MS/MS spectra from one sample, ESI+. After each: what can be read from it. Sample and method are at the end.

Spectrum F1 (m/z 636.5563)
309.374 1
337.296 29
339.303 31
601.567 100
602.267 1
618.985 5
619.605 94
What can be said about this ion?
The ion is C39H74NO5+. A better scan would help confirm this. Much of the strong signal is not assigned to this ion. Eluted at 22.5 min.

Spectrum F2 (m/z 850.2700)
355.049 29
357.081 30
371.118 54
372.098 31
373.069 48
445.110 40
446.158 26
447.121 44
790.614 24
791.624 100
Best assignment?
Likely siloxane background ion. A better scan would help confirm this. Eluted at 21.3 min.

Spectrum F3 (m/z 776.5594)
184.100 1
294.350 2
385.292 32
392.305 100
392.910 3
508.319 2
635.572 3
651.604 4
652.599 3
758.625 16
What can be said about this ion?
Probably PE O-40:7, C45H78NO7P, as [M+H]+. A better scan would help confirm this. Eluted at 21.5 min.

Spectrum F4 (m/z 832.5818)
146.982 44 C2H5NaO4P+
203.180 1
341.306 9 C21H41O3+
469.270 2
489.238 5 C25H39NaO6P+
506.361 1
627.536 15
649.518 100
773.510 13 C43H75NaO8P+
832.584 3 C46H84NNaO8P+ (precursor)
Which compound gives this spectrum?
Tentatively the lipid PC 38:4 (C46H84NO8P, [M+Na]+). Eluted at 20.8 min.

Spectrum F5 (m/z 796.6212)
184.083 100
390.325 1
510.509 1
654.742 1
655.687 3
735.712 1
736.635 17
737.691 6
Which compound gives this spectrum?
Ion formula probably C46H87NO7P+. A better scan would help confirm this. Eluted at 21.8 min.

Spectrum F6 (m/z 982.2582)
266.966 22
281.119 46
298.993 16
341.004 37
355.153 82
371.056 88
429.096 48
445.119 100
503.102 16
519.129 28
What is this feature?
Likely siloxane background ion. A better scan would help confirm this. Eluted at 22.0 min.

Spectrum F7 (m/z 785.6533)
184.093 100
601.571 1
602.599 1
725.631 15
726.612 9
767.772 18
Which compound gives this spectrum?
Ion formula probably C45H90N2O6P+. Eluted at 21.9 min.

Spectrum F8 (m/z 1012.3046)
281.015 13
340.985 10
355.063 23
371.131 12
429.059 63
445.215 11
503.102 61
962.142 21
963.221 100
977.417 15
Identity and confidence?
Likely siloxane background ion. A better scan would help confirm this. Eluted at 21.5 min.

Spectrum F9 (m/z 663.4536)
551.391 6
552.369 14
607.688 53
608.439 100 C39H61O3P+•
609.115 4
What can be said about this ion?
[M+H]+ of C42H63O4P, probably Tris(2,4-di-tert-butylphenyl)phosphate, CC(C)(C)c1ccc(OP(=O)(Oc2ccc(C(C)(C)C)cc2C(C)(C)C)Oc2ccc(C(C)(C)C)cc2C(C)(C)C)c(C(C)(C)C)c1. Class: Organic phosphoric acids and derivatives. A better scan would help confirm this. Eluted at 21.1 min.
Ranked candidates for C42H63O4P [M+H]+: 77% Tris(2,4-di-tert-butylphenyl)phosphate, CC(C)(C)c1ccc(OP(=O)(Oc2ccc(C(C)(C)C)cc2C(C)(C)C)Oc2ccc(C(C)(C)C)cc2C(C)(C)C)c(C(C)(C)C)c1 | 23% not listed

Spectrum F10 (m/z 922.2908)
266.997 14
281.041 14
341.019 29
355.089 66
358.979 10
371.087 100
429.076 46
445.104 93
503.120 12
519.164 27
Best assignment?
Likely siloxane background ion. A better scan would help confirm this. Eluted at 22.3 min.

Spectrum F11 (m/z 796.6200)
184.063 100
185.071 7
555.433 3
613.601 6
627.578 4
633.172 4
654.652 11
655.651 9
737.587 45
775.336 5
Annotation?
Ion formula probably C46H87NO7P+. A better scan would help confirm this. Eluted at 21.1 min.

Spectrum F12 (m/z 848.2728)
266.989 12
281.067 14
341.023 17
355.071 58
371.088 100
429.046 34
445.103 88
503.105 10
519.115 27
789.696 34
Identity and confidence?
Likely siloxane background ion. A better scan would help confirm this. Eluted at 21.2 min.

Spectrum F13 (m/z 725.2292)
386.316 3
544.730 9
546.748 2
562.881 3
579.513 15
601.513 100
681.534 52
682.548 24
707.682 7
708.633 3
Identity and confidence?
Ion formula probably C33H41O18+. Much of the strong signal is not assigned to this ion. Eluted at 21.9 min.

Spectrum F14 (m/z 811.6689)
184.050 100
627.570 2
750.672 1
751.597 19 C45H84O6P+
752.648 9
781.462 1
782.506 4
793.685 24
Best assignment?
Probably SM 42:3;O2, C47H91N2O6P, as [M+H]+. A better scan would help confirm this. Eluted at 22.6 min.

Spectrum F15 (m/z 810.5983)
146.982 100 C2H5NaO4P+
184.074 60
467.255 6 C23H41NaO6P+
605.552 45 C39H73O4+
606.556 14
627.533 62
628.537 18
751.525 18 C41H77NaO8P+
752.531 5
810.600 6 C44H86NNaO8P+ (precursor)
What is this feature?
The ion is C44H86NNaO8P+. A better scan would help confirm this. Eluted at 21.9 min.

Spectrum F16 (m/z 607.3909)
383.141 4
439.204 29 C26H32O4P+
495.267 100 C30H40O4P+
551.330 19 C34H48O4P+
607.391 1 C38H56O4P+ (precursor)
What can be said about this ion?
Ion C38H56O4P+, likely [M+H]+ of C38H55O4P; structure open. Class: Organic phosphoric acids and derivatives. Eluted at 21.1 min.
Ranked candidates for C38H55O4P [M+H]+: 16% CC(C)(C)c1ccc(OP(=O)(Oc2ccc(C(C)(C)C)cc2C(C)(C)C)Oc2ccc(C(C)(C)C)cc2C(C)(C)C)cc1 (in silico) | 4% (2-tert-butylphenyl) bis(2,4-ditert-butylphenyl) phosphate, CC(C)(C)c1ccc(OP(=O)(Oc2ccccc2C(C)(C)C)Oc2ccc(C(C)(C)C)cc2C(C)(C)C)c(C(C)(C)C)c1 | 80% not listed

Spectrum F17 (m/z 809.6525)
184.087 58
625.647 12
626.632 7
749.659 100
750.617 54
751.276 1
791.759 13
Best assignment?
Ion formula probably C47H90N2O6P+. A better scan would help confirm this. Eluted at 21.1 min.

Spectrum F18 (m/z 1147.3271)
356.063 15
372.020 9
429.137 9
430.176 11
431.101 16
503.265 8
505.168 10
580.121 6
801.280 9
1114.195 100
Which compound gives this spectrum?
Ion formula probably C54H60NaO26+. Much of the strong signal is not assigned to this ion. Eluted at 21.5 min.

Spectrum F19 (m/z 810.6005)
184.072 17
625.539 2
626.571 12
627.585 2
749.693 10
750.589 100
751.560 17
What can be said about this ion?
Ion formula probably C46H85NO8P+. Eluted at 20.8 min.

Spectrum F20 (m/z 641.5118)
255.233 1 C16H31O2+
283.264 9 C18H35O2+
284.267 4
303.231 1
311.296 1 C20H39O2+
337.275 4 C21H37O3+
339.290 5 C21H39O3+
359.256 3 C21H36NaO3+
361.272 2 C21H38NaO3+
641.513 100 C39H70NaO5+ (precursor)
Which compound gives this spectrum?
Ion C39H70NaO5+, likely [M+Na]+ of C39H70O5; structure open. Class: Glycerolipids. Eluted at 22.5 min.

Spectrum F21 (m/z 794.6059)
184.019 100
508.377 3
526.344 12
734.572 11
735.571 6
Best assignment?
Ion formula probably C46H85NO7P+. Much of the strong signal is not assigned to this ion. Eluted at 21.5 min.

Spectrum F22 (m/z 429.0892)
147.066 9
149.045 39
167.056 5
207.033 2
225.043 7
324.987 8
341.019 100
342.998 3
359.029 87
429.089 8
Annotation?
Likely siloxane background ion. Eluted at 21.7 min.

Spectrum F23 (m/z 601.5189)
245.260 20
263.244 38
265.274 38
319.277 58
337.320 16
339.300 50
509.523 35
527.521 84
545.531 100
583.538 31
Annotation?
Ion formula probably C39H69O4+. A better scan would help confirm this. Eluted at 22.5 min.

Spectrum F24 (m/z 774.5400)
120.966 8
125.000 3
164.009 10
184.074 100 C5H15NO4P+
185.077 17
186.078 2
307.300 4
463.223 6 C25H36O6P+
633.524 11
731.500 12 C43H72O7P+
Which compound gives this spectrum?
Ion formula probably C45H77NO7P+. A better scan would help confirm this. Eluted at 21.9 min.

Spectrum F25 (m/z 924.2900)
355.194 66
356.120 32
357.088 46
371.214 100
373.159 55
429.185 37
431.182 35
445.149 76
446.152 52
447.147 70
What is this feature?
Likely siloxane background ion. A better scan would help confirm this. Eluted at 22.3 min.

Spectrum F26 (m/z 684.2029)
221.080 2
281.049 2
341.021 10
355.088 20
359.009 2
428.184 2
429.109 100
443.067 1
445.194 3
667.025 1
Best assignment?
Likely siloxane background ion. A better scan would help confirm this. Eluted at 21.9 min.

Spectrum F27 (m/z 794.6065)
184.014 100
528.424 2
651.575 6
652.602 45 C44H78NO2+
653.582 56
733.801 4
734.617 38
735.576 15
Annotation?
Ion formula probably C46H85NO7P+. A better scan would help confirm this. Eluted at 20.8 min.

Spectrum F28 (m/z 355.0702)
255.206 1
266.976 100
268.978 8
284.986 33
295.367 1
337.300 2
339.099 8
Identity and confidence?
Likely inorganic or metal-containing ion. Eluted at 21.7 min.

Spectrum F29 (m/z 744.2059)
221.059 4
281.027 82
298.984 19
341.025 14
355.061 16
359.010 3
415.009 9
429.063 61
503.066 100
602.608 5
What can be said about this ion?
Likely siloxane background ion. A better scan would help confirm this. Eluted at 22.4 min.

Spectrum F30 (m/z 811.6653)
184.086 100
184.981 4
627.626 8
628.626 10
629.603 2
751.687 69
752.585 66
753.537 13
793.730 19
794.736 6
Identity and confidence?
Ion formula probably C45H93N2NaO6P+. Eluted at 22.1 min.

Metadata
Instrument: LTQ Velos ETD
Run type: pooled QC
Method: LC-MS/MS lipidomics, positive mode
Study: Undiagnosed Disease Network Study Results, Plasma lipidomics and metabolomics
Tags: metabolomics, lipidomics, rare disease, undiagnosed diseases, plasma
